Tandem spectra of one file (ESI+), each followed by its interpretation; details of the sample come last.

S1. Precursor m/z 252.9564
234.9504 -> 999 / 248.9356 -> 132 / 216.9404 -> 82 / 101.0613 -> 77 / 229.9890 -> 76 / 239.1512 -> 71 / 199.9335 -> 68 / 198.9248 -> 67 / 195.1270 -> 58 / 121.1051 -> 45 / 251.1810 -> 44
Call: Likely inorganic or metal-containing ion. A better scan would help confirm this. Elutes at 100 s.

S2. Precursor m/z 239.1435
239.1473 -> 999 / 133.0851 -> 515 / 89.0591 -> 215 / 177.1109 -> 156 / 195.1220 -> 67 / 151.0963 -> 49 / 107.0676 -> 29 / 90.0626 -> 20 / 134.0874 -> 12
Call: By mass alone: 89.0591 C4H9O2+. Often a marker: 89.0591 (polyethylene glycol unit); isomers are possible. Ranked ion formulas (unconfirmed): C10H24O4P+ 0.10. Elutes at 107 s.

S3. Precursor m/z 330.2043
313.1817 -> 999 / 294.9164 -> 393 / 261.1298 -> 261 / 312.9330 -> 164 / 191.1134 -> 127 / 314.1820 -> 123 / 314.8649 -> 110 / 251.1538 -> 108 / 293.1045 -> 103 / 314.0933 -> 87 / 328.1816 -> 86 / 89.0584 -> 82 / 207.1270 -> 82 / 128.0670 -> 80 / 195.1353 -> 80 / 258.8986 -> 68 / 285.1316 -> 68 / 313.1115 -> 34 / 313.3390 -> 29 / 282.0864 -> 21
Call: Tentative composition C20H28NO3+. A better scan would help confirm this. Elutes at 111 s.

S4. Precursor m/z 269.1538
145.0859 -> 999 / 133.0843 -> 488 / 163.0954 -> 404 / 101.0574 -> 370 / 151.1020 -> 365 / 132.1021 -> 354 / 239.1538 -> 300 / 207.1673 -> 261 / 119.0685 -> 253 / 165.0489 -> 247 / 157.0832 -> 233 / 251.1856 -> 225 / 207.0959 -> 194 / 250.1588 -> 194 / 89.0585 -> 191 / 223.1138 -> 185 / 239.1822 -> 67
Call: Mass differences fit C2H6O to 223.1138. By mass alone: 119.0685 C5H11O3+, 89.0585 C4H9O2+. Often a marker: 89.0585 (polyethylene glycol unit); isomers are possible. Elutes at 106 s.

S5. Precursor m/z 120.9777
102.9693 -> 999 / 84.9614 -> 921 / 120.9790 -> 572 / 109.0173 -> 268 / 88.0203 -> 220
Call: Likely inorganic or metal-containing ion. Elutes at 112 s.

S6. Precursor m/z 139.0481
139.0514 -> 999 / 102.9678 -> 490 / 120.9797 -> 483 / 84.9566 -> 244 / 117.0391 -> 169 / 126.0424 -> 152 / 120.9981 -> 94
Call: Likely inorganic or metal-containing ion. Elutes at 106 s.

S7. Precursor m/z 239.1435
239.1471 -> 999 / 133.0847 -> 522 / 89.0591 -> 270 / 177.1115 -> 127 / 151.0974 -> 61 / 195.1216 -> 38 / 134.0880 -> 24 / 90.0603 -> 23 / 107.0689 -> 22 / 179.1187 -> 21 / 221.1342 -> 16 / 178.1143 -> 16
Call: By mass alone: 89.0591 C4H9O2+. Often a marker: 89.0591 (polyethylene glycol unit); isomers are possible. Ranked ion formulas (unconfirmed): C10H24O4P+ 0.43. Elutes at 106 s.

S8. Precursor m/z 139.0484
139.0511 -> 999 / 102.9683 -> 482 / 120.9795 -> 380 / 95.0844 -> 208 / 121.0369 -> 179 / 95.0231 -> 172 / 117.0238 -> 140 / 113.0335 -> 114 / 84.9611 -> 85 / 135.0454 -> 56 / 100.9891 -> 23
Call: Likely inorganic or metal-containing ion. A better scan would help confirm this. Elutes at 108 s.

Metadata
Species: Homo sapiens
MS platform: maXis
Study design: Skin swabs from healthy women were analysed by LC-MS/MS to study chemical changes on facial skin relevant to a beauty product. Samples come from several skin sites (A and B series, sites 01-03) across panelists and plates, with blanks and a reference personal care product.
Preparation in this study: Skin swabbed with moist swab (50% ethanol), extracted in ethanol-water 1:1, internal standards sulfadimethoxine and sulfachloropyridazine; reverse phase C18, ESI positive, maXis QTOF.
This injection: clinical group: healthy; material: facial skin swab; method: C18 reverse phase, ESI positive, maXis; extract: ethanol-water 1:1
Dataset: Shiseido skin samples
Repository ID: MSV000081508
